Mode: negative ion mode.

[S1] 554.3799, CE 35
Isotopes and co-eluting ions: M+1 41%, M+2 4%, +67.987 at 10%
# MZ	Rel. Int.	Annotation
78.958	8	O3P-
93.037	5
139.893	4
168.041	5	C4H11NO4P-
186.987	4
391.460	5
406.281	10
494.360	7	C25H53NO6P- (C2H4O2 lost)
495.363	100
495.403	5
Result: A weak lead: LPC O-18:0, C26H56NO6P, [M+HCOO]-. A better scan would help confirm this. Retention 184 s.

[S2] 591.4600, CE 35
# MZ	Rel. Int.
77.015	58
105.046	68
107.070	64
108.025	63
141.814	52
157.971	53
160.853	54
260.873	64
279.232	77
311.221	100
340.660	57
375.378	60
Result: Ion formula probably C36H63O6-. A better scan would help confirm this. Some main peaks are unassigned, so the spectrum may be mixed. Retention 185 s.

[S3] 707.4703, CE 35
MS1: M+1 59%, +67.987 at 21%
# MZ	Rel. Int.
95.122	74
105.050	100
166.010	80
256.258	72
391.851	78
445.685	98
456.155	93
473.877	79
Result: Ion formula C38H66F3O8-; adduct and structure open. This ion alone may not settle the call. Some main peaks are unassigned, so the spectrum may be mixed. Retention 186 s.

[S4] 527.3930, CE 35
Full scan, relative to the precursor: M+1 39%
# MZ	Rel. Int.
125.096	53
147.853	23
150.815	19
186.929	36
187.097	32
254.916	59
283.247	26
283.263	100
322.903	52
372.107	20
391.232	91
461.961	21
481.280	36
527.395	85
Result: Ion formula C30H55O7-; adduct and structure open. A better scan would help confirm this. Some main peaks are unassigned, so the spectrum may be mixed. Retention 187 s.

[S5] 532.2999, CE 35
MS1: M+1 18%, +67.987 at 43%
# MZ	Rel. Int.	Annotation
105.034	11	C7H5O-
112.847	9
151.140	9
196.037	10
464.312	100
469.211	8
Result: A weak lead: LPE O-18:1, C23H48NO6P, [M-H+HCOONa]-. This ion alone may not settle the call. Retention 188 s.

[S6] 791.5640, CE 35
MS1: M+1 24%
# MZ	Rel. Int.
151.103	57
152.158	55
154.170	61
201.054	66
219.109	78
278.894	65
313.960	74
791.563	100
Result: Ion formula C46H79O10-; adduct and structure open. A better scan would help confirm this. Some main peaks are unassigned, so the spectrum may be mixed. Retention 189 s.

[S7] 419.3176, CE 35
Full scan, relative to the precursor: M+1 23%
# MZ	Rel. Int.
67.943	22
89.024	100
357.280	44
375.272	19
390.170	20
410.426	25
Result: Candidate ion formulas, none certain: C26H43O4- (score 0.59, explains 47%). Top candidate: [M-H]- of C26H44O4. Assuming C26H43O4-: peaks explained: 357.280 C24H37O2-, 89.024 C3H5O3-. Retention 189 s.

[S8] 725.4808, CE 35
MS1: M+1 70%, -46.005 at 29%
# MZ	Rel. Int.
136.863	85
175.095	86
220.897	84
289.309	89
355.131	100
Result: Ion formula probably C40H69O11-. This ion alone may not settle the call. Some main peaks are unassigned, so the spectrum may be mixed. Retention 190 s.

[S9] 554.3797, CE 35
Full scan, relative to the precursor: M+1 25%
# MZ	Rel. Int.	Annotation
78.958	8	O3P-
168.043	11	C4H11NO4P-
289.342	5
321.702	5
347.066	5
494.360	100	C25H53NO6P- (C2H4O2 lost)
509.475	5
Result: A weak lead: LPC O-18:0, C26H56NO6P, [M+HCOO]-. Retention 191 s.

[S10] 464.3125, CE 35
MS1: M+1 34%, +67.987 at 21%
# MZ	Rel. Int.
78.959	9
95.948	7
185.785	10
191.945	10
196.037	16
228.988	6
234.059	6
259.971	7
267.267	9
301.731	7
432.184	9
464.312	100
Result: Ion formula C23H47NO6P-; adduct and structure open. A better scan would help confirm this. Retention 192 s.

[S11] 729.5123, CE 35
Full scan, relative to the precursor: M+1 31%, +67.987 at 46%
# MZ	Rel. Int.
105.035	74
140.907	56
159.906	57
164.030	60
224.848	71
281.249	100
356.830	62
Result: Ion formula probably C40H73O11-. This ion alone may not settle the call. Some main peaks are unassigned, so the spectrum may be mixed. Retention 193 s.

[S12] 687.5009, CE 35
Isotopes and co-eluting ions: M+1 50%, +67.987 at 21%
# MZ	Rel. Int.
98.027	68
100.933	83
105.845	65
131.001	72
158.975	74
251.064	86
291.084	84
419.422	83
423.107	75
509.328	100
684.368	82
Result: Ion formula C38H71O10-; adduct and structure open. A better scan would help confirm this. Some main peaks are unassigned, so the spectrum may be mixed. Retention 194 s.

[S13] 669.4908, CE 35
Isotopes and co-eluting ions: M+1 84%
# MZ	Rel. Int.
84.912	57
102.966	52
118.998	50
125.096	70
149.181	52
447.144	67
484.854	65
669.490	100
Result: Ion formula C38H69O9-; adduct and structure open. A better scan would help confirm this. Some main peaks are unassigned, so the spectrum may be mixed. Retention 194 s.

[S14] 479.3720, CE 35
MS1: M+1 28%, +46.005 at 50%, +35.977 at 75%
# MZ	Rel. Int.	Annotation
116.104	19
126.061	20
131.125	19
143.156	19
151.075	98	C9H11O2-
183.806	21
229.912	22
248.793	23
294.128	27
321.931	24
419.351	100	C27H47O3- (C2H4O2 lost)
Result: Ion formula probably C29H51O5-. Retention 196 s.
Possible structures for C27H48O3 [M+CH3COO]- (probability): 39% Cholestane-3,5,6-triol, CC(C)CCCC(C)C1CCC2C3CC(O)C4(O)CC(O)CCC4(C)C3CCC12C | 61% not listed

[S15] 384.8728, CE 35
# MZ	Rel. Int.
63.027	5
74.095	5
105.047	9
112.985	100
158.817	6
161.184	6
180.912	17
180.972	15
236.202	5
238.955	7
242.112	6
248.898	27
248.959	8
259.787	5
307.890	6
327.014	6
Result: Likely inorganic or metal-containing ion. The spectrum may be mixed. Retention 197 s.

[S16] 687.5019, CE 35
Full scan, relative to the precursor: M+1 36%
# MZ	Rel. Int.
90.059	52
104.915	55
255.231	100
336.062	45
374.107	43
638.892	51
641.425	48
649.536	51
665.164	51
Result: Ion formula C38H71O10-; adduct and structure open. A better scan would help confirm this. Some main peaks are unassigned, so the spectrum may be mixed. Retention 197 s.

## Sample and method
Species: Homo sapiens
Mass spectrometer: Obitrap ID-X Tribrid
This injection: time: 2-10 days (fresh, pre-placement); clinical group: deceased body donor; method: HILIC, negative ESI, metabolomics; material: tibial bone; decomposition stage: Fresh
Dataset: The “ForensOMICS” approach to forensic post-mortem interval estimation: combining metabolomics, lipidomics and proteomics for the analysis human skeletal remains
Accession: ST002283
